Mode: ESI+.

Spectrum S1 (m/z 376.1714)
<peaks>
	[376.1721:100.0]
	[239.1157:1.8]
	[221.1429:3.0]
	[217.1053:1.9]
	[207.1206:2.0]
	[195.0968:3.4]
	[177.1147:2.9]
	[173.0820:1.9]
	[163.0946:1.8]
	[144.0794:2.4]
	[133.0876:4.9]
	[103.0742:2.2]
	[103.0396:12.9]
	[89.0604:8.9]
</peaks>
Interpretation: Low-mass fragments fit 173.0820 C9H9N4+. No confident formula. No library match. Eluted at 3.2 min.

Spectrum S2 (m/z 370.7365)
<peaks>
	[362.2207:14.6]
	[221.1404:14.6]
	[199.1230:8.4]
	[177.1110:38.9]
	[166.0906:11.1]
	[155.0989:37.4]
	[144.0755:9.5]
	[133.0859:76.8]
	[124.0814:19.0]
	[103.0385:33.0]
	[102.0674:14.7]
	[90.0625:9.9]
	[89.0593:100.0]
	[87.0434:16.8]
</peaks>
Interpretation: Low-mass fragments fit 133.0859 C6H13O3+, 103.0385 C4H7O3+, 89.0593 C4H9O2+. Often a marker: 133.0859 (polyethylene glycol unit), 89.0593 (polyethylene glycol unit); isomers are possible. No confident formula. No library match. Eluted at 3.2 min.

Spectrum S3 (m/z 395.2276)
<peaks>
	[235.1159:9.9]
	[221.1382:18.6] (C10H21O5+)
	[217.1060:18.1]
	[210.1156:15.0]
	[195.0920:20.2]
	[188.1030:21.1]
	[177.1116:40.5] (C8H17O4+)
	[173.0801:9.4] (C8H13O4+)
	[166.0919:18.7]
	[147.0639:12.5]
	[144.0768:14.2]
	[133.0862:84.3] (C6H13O3+)
	[103.0390:53.3] (C4H7O3+)
	[89.0593:100.0] (C4H9O2+)
</peaks>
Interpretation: Tentative composition C18H35O9+. This ion alone may not settle the call. Estimated probability 0.69. Eluted at 3.3 min.

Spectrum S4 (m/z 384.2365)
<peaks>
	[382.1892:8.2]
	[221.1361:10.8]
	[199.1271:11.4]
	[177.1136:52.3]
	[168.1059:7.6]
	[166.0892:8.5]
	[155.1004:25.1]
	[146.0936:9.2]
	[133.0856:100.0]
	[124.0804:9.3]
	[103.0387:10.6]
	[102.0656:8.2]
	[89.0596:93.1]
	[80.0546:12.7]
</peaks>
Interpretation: Low-mass fragments fit 133.0856 C6H13O3+, 103.0387 C4H7O3+, 89.0596 C4H9O2+. Often a marker: 133.0856 (polyethylene glycol unit), 89.0596 (polyethylene glycol unit); isomers are possible. No confident formula. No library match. Eluted at 3.3 min.

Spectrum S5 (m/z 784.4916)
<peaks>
	[784.4895:100.0] (C34H74NO18+ precursor)
	[782.3909:2.8]
	[781.3922:5.6]
	[768.4636:6.7]
	[767.4666:7.9]
	[369.1402:2.2] (C14H25O11+)
	[177.1095:13.5]
	[175.0934:2.2]
	[134.0890:5.5]
	[133.0862:31.7] (C6H13O3+ (*CCOCCOCCO))
	[131.0647:3.4]
	[119.0887:2.8]
	[89.0599:35.2] (C4H9O2+ (*CCOCCO))
	[87.0440:8.4] (C4H7O2+)
</peaks>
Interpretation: Likely HO-PEG17-OH, OCCOCCOCCOCCOCCOCCOCCOCCOCCOCCOCCOCCOCCOCCOCCOCCOCCO (C34H70O18, [M+NH4]+). This scan alone may not settle the call. Estimated probability 0.81. Eluted at 3.3 min.
Structure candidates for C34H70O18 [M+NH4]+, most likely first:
81% HO-PEG17-OH, OCCOCCOCCOCCOCCOCCOCCOCCOCCOCCOCCOCCOCCOCCOCCOCCOCCO
19% not listed

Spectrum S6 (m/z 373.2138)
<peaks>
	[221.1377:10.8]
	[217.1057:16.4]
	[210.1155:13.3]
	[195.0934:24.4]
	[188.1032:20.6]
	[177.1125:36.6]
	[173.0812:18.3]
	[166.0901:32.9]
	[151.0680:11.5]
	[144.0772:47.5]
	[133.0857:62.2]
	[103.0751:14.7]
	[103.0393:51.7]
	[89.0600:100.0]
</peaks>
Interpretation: Reads as magnesium adduct ion (MgC11H33N4O8+). Estimated probability 0.58. Eluted at 3.2 min.

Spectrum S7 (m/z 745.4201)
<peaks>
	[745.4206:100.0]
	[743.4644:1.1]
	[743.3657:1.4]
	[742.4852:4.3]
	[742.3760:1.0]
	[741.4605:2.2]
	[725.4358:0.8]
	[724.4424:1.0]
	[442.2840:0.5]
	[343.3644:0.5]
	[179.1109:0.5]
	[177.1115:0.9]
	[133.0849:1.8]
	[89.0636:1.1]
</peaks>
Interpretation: Tentative composition C32H66NaO17+. This scan alone may not settle the call. Eluted at 3.2 min.

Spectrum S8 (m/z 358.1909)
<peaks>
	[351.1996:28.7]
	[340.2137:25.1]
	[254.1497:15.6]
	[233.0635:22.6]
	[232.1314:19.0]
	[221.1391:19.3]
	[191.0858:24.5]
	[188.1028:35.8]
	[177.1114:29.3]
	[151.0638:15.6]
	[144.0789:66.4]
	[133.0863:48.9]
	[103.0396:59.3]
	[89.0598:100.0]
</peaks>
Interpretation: Low-mass fragments fit 133.0863 C6H13O3+, 89.0598 C4H9O2+. Often a marker: 133.0863 (polyethylene glycol unit), 89.0598 (polyethylene glycol unit); isomers are possible. No confident formula. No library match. Eluted at 3.2 min.

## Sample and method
Organism: Homo sapiens
Instrument: maXis impact HD
Method: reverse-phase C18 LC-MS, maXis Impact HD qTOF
Extract: 90% ethanol-water
Material: stool (fecal swab)
Study: American Gut Phase 1 - Metabolomics
